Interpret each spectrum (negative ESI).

{"spectrum_id": 1, "precursor": 708.6486, "charge_state": "1-", "mass_to_charge": [160.040, 182.811, 318.184, 346.743, 363.363, 380.388, 392.391, 406.406, 614.623, 630.621, 632.634, 662.648], "rel_int": [2, 2, 2, 2, 5, 3, 6, 16, 5, 3, 5, 100], "assignment": ["", "", "", "", "C25H47O-", "", "C26H50NO-", "C27H52NO-", "C42H80NO- (loss of C2H6O4)", "", "C42H82NO2- (loss of C2H4O3)", "C43H84NO3- (loss of CH2O2)"]}
Assignment: A weak lead: Cer 43:1;O2, C43H85NO3, [M+HCOO]-. Estimated probability 0.65. Retention time: 642 s. Collision energy 35.

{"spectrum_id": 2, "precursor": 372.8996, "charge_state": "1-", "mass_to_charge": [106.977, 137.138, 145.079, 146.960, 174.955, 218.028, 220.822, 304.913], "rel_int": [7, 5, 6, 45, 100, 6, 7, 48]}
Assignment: Reads as inorganic or metal-containing ion. Estimated probability 0.80. Retention time: 645 s. Collision energy 35.

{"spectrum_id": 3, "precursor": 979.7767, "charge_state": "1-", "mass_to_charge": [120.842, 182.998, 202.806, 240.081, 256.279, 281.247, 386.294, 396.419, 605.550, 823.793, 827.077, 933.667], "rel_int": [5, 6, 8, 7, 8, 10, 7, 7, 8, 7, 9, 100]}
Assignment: Best ion formula, uncertain: C65H103O6-. Much of the strong signal is not assigned to this ion. Retention time: 616 s. Collision energy 35.

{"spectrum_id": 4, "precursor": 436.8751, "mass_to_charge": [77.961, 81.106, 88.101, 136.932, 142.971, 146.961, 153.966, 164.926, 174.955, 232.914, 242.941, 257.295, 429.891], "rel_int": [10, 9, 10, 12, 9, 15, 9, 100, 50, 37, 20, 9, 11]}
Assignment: Reads as inorganic or metal-containing ion. Estimated probability 0.80. Retention time: 643 s. Collision energy 35.

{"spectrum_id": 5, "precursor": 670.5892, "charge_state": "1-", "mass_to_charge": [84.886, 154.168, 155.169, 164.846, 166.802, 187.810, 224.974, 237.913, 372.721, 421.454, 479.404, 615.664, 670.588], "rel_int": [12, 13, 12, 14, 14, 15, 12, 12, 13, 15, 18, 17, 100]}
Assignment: Reads as inorganic or metal-containing ion. Estimated probability 0.65. Retention time: 611 s. Collision energy 35.

{"spectrum_id": 6, "precursor": 648.6255, "mass_to_charge": [109.043, 151.134, 201.085, 273.789, 349.345, 366.372, 392.389, 422.992, 616.603, 648.629], "rel_int": [10, 11, 10, 10, 23, 17, 65, 10, 14, 100], "assignment": ["", "", "", "", "C24H45O-", "C24H48NO-", "C26H50NO-", "", "C41H78NO2- (loss of CH4O)", "C42H82NO3- (precursor)"]}
Assignment: Probably Cer 42:1;O2, C42H83NO3, as [M-H]-. Estimated probability 0.75. Retention time: 626 s. Collision energy 35.

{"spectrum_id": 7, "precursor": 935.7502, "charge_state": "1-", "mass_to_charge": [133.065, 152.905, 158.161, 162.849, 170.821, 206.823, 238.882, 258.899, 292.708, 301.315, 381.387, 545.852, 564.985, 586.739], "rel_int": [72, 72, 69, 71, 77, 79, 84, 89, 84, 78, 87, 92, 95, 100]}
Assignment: Best ion formula, uncertain: C56H103O10-. This ion alone may not settle the call. Much of the strong signal is not assigned to this ion. Retention time: 635 s. Collision energy 35.

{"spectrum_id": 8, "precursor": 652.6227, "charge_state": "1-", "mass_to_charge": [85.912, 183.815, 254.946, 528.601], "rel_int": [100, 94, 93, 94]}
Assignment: Reads as inorganic or metal-containing ion. Estimated probability 0.65. Retention time: 623 s. Collision energy 35.

{"spectrum_id": 9, "precursor": 696.6485, "charge_state": "1-", "mass_to_charge": [97.055, 124.060, 142.138, 165.930, 280.825, 338.924, 367.355, 386.029, 392.389, 627.990, 650.014, 650.643], "rel_int": [7, 7, 7, 8, 7, 8, 9, 7, 20, 7, 7, 100], "assignment": ["", "C3H10NO4-", "", "", "", "", "C24H47O2-", "", "C26H50NO-", "", "", "C42H84NO3- (loss of CH2O2)"]}
Assignment: Ion formula C43H86NO5-; adduct and structure open. Likely class: Sphingolipids. A better scan would help confirm this. Estimated probability 0.96. Retention time: 646 s. Collision energy 35.

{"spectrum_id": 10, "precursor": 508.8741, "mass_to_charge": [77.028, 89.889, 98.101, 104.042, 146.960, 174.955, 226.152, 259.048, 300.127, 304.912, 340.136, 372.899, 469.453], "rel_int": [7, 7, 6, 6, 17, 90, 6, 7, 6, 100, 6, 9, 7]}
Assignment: Reads as inorganic or metal-containing ion. Estimated probability 0.80. Retention time: 618 s. Collision energy 35.

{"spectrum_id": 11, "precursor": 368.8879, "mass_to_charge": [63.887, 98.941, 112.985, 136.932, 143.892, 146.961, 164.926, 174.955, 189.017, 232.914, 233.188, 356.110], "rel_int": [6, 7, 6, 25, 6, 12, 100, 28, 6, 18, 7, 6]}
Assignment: Reads as inorganic or metal-containing ion. Estimated probability 0.80. The spectrum may be mixed. Retention time: 644 s. Collision energy 35.

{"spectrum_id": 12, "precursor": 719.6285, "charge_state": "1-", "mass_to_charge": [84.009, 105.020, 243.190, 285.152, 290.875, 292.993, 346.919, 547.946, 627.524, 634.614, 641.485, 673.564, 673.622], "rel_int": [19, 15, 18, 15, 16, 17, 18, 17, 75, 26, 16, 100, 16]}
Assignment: Precursor loses CH2O2 to 673.622. Retention time: 611 s. Collision energy 35.

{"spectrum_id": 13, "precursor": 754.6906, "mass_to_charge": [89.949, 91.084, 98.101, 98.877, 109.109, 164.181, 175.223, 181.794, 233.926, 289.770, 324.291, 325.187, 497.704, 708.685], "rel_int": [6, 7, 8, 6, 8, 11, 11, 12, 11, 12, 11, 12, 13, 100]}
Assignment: Precursor loses CH2O2 to 708.685. The spectrum may be mixed. Retention time: 652 s. Collision energy 35.

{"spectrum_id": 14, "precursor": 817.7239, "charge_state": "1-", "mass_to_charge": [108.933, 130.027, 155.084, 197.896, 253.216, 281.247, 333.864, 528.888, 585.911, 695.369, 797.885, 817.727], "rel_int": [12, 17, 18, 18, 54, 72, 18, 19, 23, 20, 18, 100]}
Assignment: Best ion formula, uncertain: C52H97O6-. A better scan would help confirm this. Retention time: 620 s. Collision energy 35.

{"spectrum_id": 15, "precursor": 845.7567, "charge_state": "1-", "mass_to_charge": [108.005, 120.874, 127.974, 163.145, 208.177, 236.195, 281.247, 299.258, 307.957, 356.014, 563.503, 581.515, 728.338, 845.757], "rel_int": [3, 4, 3, 4, 5, 5, 100, 17, 5, 5, 12, 8, 6, 74], "assignment": ["", "", "", "", "", "", "C18H33O2-", "C18H35O3-", "", "", "C36H67O4-", "C36H69O5-", "", "C54H101O6- (precursor)"]}
Assignment: Best ion formula, uncertain: C54H101O6-. Estimated probability 0.71. Retention time: 652 s. Collision energy 35.

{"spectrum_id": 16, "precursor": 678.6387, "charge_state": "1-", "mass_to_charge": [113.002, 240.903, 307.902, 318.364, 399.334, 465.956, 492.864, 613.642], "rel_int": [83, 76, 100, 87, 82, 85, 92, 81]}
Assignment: Reads as inorganic or metal-containing ion. Estimated probability 0.65. Retention time: 630 s. Collision energy 35.

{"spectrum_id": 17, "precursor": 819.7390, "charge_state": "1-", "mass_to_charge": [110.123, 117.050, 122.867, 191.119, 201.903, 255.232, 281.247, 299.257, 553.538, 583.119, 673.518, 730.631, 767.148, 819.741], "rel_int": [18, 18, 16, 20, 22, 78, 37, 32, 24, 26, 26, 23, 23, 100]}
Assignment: Best ion formula, uncertain: C52H99O6-. A better scan would help confirm this. Retention time: 650 s. Collision energy 35.

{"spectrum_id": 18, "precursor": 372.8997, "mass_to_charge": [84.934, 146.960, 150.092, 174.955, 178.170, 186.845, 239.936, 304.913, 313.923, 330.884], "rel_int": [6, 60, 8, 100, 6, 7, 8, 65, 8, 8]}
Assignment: Reads as inorganic or metal-containing ion. Estimated probability 0.80. Retention time: 619 s. Collision energy 35.

{"spectrum_id": 19, "precursor": 800.6955, "charge_state": "1-", "mass_to_charge": [93.106, 118.021, 118.050, 121.142, 144.036, 161.132, 267.876, 292.894, 402.320, 622.410, 754.690], "rel_int": [3, 3, 4, 4, 4, 5, 5, 5, 23, 10, 100], "assignment": ["", "", "C4H8NO3-", "", "", "C12H17-", "", "", "C22H44NO5-", "", "C46H92NO6- (loss of CH2O2)"]}
Assignment: Best ion formula, uncertain: C47H94NO8-. Likely class: Sphingolipids. Estimated probability 0.77. Retention time: 630 s. Collision energy 35.

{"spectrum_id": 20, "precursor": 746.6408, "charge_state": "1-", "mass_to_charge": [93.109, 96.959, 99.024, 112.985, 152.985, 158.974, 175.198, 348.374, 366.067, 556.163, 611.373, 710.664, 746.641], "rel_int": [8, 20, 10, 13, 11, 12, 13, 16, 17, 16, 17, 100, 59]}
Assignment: Ion formula C44H89ClNO5-; adduct and structure open. A better scan would help confirm this. Retention time: 627 s. Collision energy 35.

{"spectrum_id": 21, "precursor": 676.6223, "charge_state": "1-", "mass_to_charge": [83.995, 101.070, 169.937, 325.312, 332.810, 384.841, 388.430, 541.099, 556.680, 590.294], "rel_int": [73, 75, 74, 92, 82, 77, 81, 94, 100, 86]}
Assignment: Best ion formula, uncertain: C43H82NO4-. This ion alone may not settle the call. Much of the strong signal is not assigned to this ion. Retention time: 617 s. Collision energy 35.

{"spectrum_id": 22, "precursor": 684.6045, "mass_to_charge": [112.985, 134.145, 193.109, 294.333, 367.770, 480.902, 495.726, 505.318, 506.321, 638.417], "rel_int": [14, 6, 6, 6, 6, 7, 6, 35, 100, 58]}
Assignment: Best ion formula, uncertain: C42H83ClNO3-. This ion alone may not settle the call. Much of the strong signal is not assigned to this ion. Retention time: 622 s. Collision energy 35.

{"spectrum_id": 23, "precursor": 720.6489, "charge_state": "1-", "mass_to_charge": [237.222, 241.239, 265.254, 364.359, 390.375, 392.390, 418.406, 434.400, 626.625, 628.525, 644.638, 656.560, 674.572, 674.648], "rel_int": [5, 3, 3, 3, 7, 5, 25, 3, 4, 8, 8, 3, 8, 100], "assignment": ["C16H29O-", "", "", "", "C26H48NO-", "C26H50NO-", "C28H52NO-", "", "C43H80NO- (loss of C2H6O4)", "", "C43H82NO2- (loss of C2H4O3)", "", "", "C44H84NO3- (loss of CH2O2)"]}
Assignment: A weak lead: Cer 44:2;O2, C44H85NO3, [M+HCOO]-. Estimated probability 0.51. Retention time: 624 s. Collision energy 35.

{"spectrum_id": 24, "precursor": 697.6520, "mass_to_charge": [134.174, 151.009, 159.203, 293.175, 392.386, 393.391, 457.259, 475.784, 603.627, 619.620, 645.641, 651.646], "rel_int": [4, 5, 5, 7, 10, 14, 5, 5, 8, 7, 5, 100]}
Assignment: Reads as inorganic or metal-containing ion. Estimated probability 0.80. Retention time: 637 s. Collision energy 35.

{"spectrum_id": 25, "precursor": 738.6592, "mass_to_charge": [97.940, 100.991, 110.041, 143.951, 167.955, 246.934, 297.694, 311.694, 380.872, 397.272, 432.964, 516.423, 558.686, 692.653], "rel_int": [6, 7, 6, 9, 9, 10, 12, 11, 9, 10, 9, 11, 13, 100], "assignment": ["", "", "", "", "", "", "", "", "", "", "", "C29H58NO6-", "", "C44H86NO4- (loss of CH2O2)"]}
Assignment: Best ion formula, uncertain: C45H88NO6-. Estimated probability 0.74. Retention time: 641 s. Collision energy 35.

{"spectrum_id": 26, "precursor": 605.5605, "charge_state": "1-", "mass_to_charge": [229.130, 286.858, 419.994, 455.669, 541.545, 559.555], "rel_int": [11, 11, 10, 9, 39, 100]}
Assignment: Reads as inorganic or metal-containing ion. Estimated probability 0.65. Retention time: 634 s. Collision energy 35.

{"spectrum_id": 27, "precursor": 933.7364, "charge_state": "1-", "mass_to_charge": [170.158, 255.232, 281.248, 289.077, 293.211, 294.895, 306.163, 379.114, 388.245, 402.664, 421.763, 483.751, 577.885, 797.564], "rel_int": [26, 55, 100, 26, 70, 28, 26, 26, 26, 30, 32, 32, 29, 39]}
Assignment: Best ion formula, uncertain: C56H101O10-. A better scan would help confirm this. Much of the strong signal is not assigned to this ion. Retention time: 626 s. Collision energy 35.

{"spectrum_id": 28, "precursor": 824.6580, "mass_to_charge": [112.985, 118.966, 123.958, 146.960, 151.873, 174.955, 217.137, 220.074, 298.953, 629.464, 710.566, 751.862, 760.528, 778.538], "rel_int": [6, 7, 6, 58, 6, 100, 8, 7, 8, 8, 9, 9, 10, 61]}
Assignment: Best ion formula, uncertain: C46H91NNaO9-. This ion alone may not settle the call. Much of the strong signal is not assigned to this ion. The spectrum may be mixed. Retention time: 628 s. Collision energy 35.

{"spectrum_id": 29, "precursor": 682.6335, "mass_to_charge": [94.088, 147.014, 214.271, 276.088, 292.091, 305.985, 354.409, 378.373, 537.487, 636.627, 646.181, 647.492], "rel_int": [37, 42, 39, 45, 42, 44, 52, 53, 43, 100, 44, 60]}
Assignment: Best ion formula, uncertain: C42H84NO5-. Retention time: 626 s. Collision energy 35.

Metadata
Acquired on: Obitrap ID-X Tribrid
Sample metadata: run type: pooled QC; method: HILIC, negative ESI, metabolomics; material: Bone
Dataset: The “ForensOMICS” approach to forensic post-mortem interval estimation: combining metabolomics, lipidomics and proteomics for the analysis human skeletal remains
